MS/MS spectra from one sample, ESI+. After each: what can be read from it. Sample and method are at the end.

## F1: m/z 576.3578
57.986	6
65.058	7
73.028	100	C3H5O2+
89.059	86	C4H9O2+
117.054	17	C5H9O3+
118.978	6
122.998	6
133.086	51	C6H13O3+
142.867	7
149.987	7
196.950	6
211.256	7
214.065	6
314.386	6
420.702	7
502.018	6
504.881	6
527.155	7
Interpretation: Ion formula probably C25H54NO13+. This scan alone may not settle the call. (p = 0.72). Retention 457 s.
Structure candidates for C25H50O13 [M+NH4]+, most likely first: CCOC(=O)CCOCCOCCOCCOCCOCCOCCOCCOCCOCCOCCO 15%; OCCOCCOCCOCCOCCOCCOCCOCCOCCOCCOCCOCC1CO1 11%; other 74%

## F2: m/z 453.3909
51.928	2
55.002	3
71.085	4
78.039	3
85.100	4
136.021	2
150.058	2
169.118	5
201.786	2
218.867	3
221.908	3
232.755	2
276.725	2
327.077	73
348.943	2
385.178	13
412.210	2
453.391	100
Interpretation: Small ions: 85.100 C6H13+, 71.085 C5H11+. Retention 1434 s.

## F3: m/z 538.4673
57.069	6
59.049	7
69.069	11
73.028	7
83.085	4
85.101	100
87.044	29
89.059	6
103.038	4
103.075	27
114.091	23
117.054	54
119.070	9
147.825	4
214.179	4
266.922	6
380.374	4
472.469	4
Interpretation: Small ions: 119.070 C5H11O3+, 117.054 C5H9O3+, 114.091 C6H12NO+, 103.075 C5H11O2+, 89.059 C4H9O2+, 87.044 C4H7O2+, 85.101 C6H13+, 73.028 C3H5O2+, 69.069 C5H9+, 59.049 C3H7O+, 57.069 C4H9+. Retention 1333 s.

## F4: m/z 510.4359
57.070	6	C4H9+
59.049	7	C3H7O+
69.069	8	C5H9+
73.028	8	C3H5O2+
85.101	100	C6H13+
87.044	34	C4H7O2+
89.059	9
102.054	5
103.038	5	C4H7O3+
103.075	31	C5H11O2+
107.069	4	C4H11O3+
117.054	53	C5H9O3+
119.069	5	C5H11O3+
129.127	4	C8H17O+
Interpretation: Ion formula probably C27H60NO7+. The call may need more than this one scan. (p = 0.63). Retention 1334 s.
Structure candidates for C27H56O7 [M+NH4]+, most likely first: CCCCCCCCCCCCCCCOCCOCCOCCOCCOCCOCCO 35%; other 65%

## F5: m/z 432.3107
57.069	7	C4H9+
69.069	3
85.101	50	C6H13+
115.877	3
130.065	100	C9H8N+
133.051	9
156.080	14	C11H10N+
157.051	6
157.088	5
158.060	23	C10H8NO+
201.077	5
258.185	19	C17H24NO+
286.178	4
287.184	5
288.193	10
306.006	4
399.038	4
432.310	94	C26H42NO4+ precursor
Interpretation: C26H42NO4+; most likely C26H41NO4 as [M+H]+. No structure assigned. (p = 0.71). Retention 1247 s.

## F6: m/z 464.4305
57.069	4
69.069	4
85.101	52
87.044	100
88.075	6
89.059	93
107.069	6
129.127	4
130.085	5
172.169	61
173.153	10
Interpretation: Small ions: 173.153 C10H21O2+, 172.169 C10H22NO+, 89.059 C4H9O2+, 88.075 C4H10NO+, 87.044 C4H7O2+, 85.101 C6H13+. Commonly read as 89.059 (polyethylene glycol unit), though other structures fit. Retention 1336 s.

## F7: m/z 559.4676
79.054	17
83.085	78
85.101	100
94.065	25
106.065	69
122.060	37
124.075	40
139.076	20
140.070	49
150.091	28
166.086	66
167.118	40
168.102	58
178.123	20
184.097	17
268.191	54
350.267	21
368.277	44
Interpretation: Tentative formulas, best first: C31H63N2O6+, score 0.50. Assuming C31H63N2O6+: main product ions: 268.191 C15H26NO3+, 184.097 C9H14NO3+, 178.123 C11H16NO+, 168.102 C9H14NO2+, 167.118 C9H15N2O+, 166.086 C9H12NO2+, 150.091 C9H12NO+, 140.070 C7H10NO2+, 139.076 C8H11O2+, 124.075 C7H10NO+, 122.060 C7H8NO+, 106.065 C7H8N+, 94.065 C6H8N+, 85.101 C6H13+, 83.085 C6H11+, 79.054 C6H7+. Retention 1300 s.

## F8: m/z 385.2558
64.891	1
74.933	1
79.115	1
96.989	1	C2H2NaO3+
120.835	1
130.096	1
134.127	1
169.120	14	C8H18NaO2+
197.115	5	C9H18NaO3+
225.110	6	C10H18NaO4+
257.134	2
262.214	1
274.788	1
344.775	1
347.161	1
385.255	100	C19H38NaO6+ precursor
Interpretation: Ion formula probably C19H38NaO6+. (p = 0.70). Retention 1222 s.

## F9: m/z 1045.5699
65.060	6
155.898	6
192.181	6
216.994	6	C5H6NaO8+
236.816	6
265.226	7
286.351	6
301.077	6
303.251	7	C17H35O4+
312.825	9
326.703	6
435.126	6
664.520	6
771.431	39
816.328	6
969.546	11
995.529	34
1013.541	100	C53H82NaO17+ (loss of CH4O)
Interpretation: Ion formula probably C54H86NaO18+. (p = 0.67). Retention 1124 s.

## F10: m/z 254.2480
69.070	38	C5H9+
83.085	75	C6H11+
95.085	30	C7H11+
97.065	25	C6H9O+
97.101	57	C7H13+
100.075	29	C5H10NO+
111.116	25	C8H15+
114.091	33	C6H12NO+
121.101	42	C9H13+
123.117	24	C9H15+
125.096	28	C8H13O+
135.117	37	C10H15+
139.112	26	C9H15O+
149.132	42
163.148	26
219.210	61	C16H27+ (loss of H2O + NH3)
237.221	46	C16H29O+ (loss of NH3)
254.247	100	C16H32NO+ precursor
Interpretation: C16H32NO+; most likely C16H31NO as [M+H]+. No structure assigned. Class: Fatty Acyls. (p = 0.74). Retention 1178 s.

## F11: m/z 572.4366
57.070	10	C4H9+
71.085	18	C5H11+
73.064	5	C4H9O+
83.085	3
85.101	28	C6H13+
87.043	5	C4H7O2+
89.059	100	C4H9O2+
107.070	7	C4H11O3+
117.090	6	C6H13O2+
130.085	3
133.086	51	C6H13O3+
177.110	5
Interpretation: [M+NH4]+ of C28H58O10; a weak lead is CCCCCCCCCCOCCOCCOCCOCCOCCOCCOCCOCCOCCO or something close to it. Class: Organooxygen compounds. (p = 0.53). Retention 1107 s.
Structure candidates for C28H58O10 [M+NH4]+, most likely first: CCCCCCCCCCOCCOCCOCCOCCOCCOCCOCCOCCOCCO 33%; CC(C)CCCCCCCOCCOCCOCCOCCOCCOCCOCCOCCOCCO 4%; other 63%

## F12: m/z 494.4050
73.028	100	C3H5O2+
85.101	22	C6H13+
99.044	20	C5H7O2+
145.049	21	C6H9O4+
Interpretation: Ion formula probably C26H56NO7+. (p = 0.53). Retention 1314 s.
Structure candidates for C26H52O7 [M+NH4]+, most likely first: [(2S,3S,4S,5S)-2,3,4,5,6-pentahydroxyhexyl] icosanoate, CCCCCCCCCCCCCCCCCCCC(=O)OCC(O)C(O)C(O)C(O)CO 17%; CCCCCCCCCCCCCCCCOCCOCCOCCC(=O)OCC(O)CO 3%; other 80%

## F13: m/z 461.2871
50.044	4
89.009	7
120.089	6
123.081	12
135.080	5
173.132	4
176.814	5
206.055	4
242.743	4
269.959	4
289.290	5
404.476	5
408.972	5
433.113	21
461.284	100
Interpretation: Small ions: 173.132 C13H17+, 135.080 C9H11O+, 123.081 C8H11O+. Retention 1289 s.

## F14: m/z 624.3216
89.060	9	C4H9O2+
96.855	4
100.096	4
133.086	11	C6H13O3+
147.047	4
149.024	18	C8H5O3+
152.169	4
178.088	4
193.049	100	C10H9O4+
225.099	4
233.092	4
237.075	13	C12H13O5+
281.102	17	C14H17O6+
305.732	4
315.232	5	C21H31O2+
325.129	7
329.201	4
429.675	4
Interpretation: [M+NH4]+ of C28H46O14; a weak lead is O=C(OCCOCCOCCOCCOCCO)c1ccc(C(=O)OCCOCCOCCOCCOCCO)cc1 or something close to it. Class: Benzene and substituted derivatives. (p = 0.50). Retention 598 s.
Structure candidates for C28H46O14 [M+NH4]+, most likely first: O=C(OCCOCCOCCOCCOCCO)c1ccc(C(=O)OCCOCCOCCOCCOCCO)cc1 33%; O=C(OCCOCCOCCOCCOCCO)c1ccccc1C(=O)OCCOCCOCCOCCOCCO (in silico) 4%; other 63%

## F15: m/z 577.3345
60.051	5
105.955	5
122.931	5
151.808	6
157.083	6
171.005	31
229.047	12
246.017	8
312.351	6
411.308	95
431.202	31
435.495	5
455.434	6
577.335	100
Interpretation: Tentative formulas, best first: C30H50NaO9+, score 0.44. Retention 1256 s.

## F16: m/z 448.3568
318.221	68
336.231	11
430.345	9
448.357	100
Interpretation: Mass differences fit H2O to 430.345. Tentative formulas, best first: C31H46NO+, score 0.91. The first would be C31H45NO as [M+H]+. Assuming C31H46NO+: fragment formulas: 430.345 C31H44N+, 336.231 C23H30NO+, 318.221 C23H28N+. Retention 1349 s.

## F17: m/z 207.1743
94.060	1
115.963	1
119.084	1	C9H11+ (loss of C5H12O)
133.100	1	C10H13+ (loss of C4H10O)
137.096	11	C9H13O+ (loss of C5H10)
147.080	1
147.116	2	C11H15+ (loss of C3H8O)
149.023	11
151.112	2	C10H15O+ (loss of C4H8)
161.095	1
161.131	1
163.039	1
165.126	1	C11H17O+ (loss of C3H6)
189.089	1
189.164	7	C14H21+ (loss of H2O)
192.092	1
207.174	100	C14H23O+ precursor
Interpretation: Likely Cashmeran, CC1C(C)(C)C2=C(C(=O)CCC2)C1(C)C (C14H22O, [M+H]+). (p = 0.72). Retention 1120 s.
Structure candidates for C14H22O [M+H]+, most likely first: Cashmeran, CC1C(C)(C)C2=C(C(=O)CCC2)C1(C)C 72%; Mayurone, CC1(C)CCCC2(C)CCC(=O)C3CC312 4%; 2,2,6-trimethyl-octahydro-1H-2,4a-methanonapthalen-8-one, CC12CCC3(C1)C(CCCC3(C)C)C2=O 4%; other 20%

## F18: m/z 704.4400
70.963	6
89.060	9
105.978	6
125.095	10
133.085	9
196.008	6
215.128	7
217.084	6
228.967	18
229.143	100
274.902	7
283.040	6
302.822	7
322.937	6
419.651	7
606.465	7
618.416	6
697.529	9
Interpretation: Small ions: 125.095 C8H13O+, 89.060 C4H9O2+. Retention 818 s.

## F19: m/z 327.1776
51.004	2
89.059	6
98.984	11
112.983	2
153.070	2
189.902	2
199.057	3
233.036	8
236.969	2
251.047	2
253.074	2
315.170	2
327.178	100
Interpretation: Small ions: 153.070 C12H9+, 89.059 C4H9O2+. Commonly read as 89.059 (polyethylene glycol unit), though other structures fit. Retention 1020 s.

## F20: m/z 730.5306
89.059	15	C4H9O2+
102.107	5
124.835	5
129.105	4
170.990	4
179.010	5
193.049	12	C10H9O4+
205.156	5
215.814	4
227.868	4
255.232	100	C16H31O2+
280.082	4
288.942	4
308.952	6
369.656	5
600.566	6
Interpretation: Ion formula probably C36H76NO13+. (p = 0.77). Retention 1211 s.

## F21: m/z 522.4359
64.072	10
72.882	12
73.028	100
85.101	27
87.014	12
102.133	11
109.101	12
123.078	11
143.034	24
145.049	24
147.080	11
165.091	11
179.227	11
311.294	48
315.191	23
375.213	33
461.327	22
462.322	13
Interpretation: Ion formula probably C28H60NO7+. Retention 1314 s.

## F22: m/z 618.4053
60.887	5
71.892	5
87.044	100	C4H7O2+
89.059	43	C4H9O2+
113.059	22	C6H9O2+
131.070	18	C6H11O3+
133.086	33	C6H13O3+
200.115	5
276.002	5
298.144	5	C18H20NO3+
306.771	6
408.281	6
479.789	5
538.133	5
547.070	6
609.230	5
611.034	6
Interpretation: C28H60NO13+; most likely C28H56O13 as [M+NH4]+. No structure assigned. (p = 0.85). Retention 633 s.
Structure candidates for C28H56O13 [M+NH4]+, most likely first: CCCCOCCOCCOCCOCCOCCOCCOCCOCCOCCOCCOCCOC(C)=O 21%; CCCCOCCOCCOCCOCCOCCOCCOCCOCCOCCOCCOCCC(=O)OC 4%; other 75%

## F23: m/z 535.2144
57.934	3
63.962	3
94.101	3
128.157	3
160.027	3
165.156	3
165.984	3
166.163	4
221.743	3
254.207	3
254.758	4
293.970	3
305.064	4
349.088	10	C15H18NaO8+
407.095	37	C17H20NaO10+
455.807	4
488.909	3
535.215	100	C25H36NaO11+ precursor
Interpretation: Ion formula probably C25H36NaO11+. (p = 0.73). Retention 1120 s.

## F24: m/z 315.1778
125.124	1
187.057	26	C6H12NaO5+
187.111	1
199.110	1
213.125	1
237.023	1
315.178	100	C14H28NaO6+ precursor
Interpretation: Ion formula probably C14H28NaO6+. (p = 0.87). Retention 762 s.

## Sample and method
Source given for the study: environmental samples
MS platform: Q Exactive
Preparation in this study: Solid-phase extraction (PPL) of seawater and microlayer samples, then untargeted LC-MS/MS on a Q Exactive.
Sample metadata: extract: solid-phase extraction (PPL); setting: seaspray mesocosm; material: sea surface microlayer
Study: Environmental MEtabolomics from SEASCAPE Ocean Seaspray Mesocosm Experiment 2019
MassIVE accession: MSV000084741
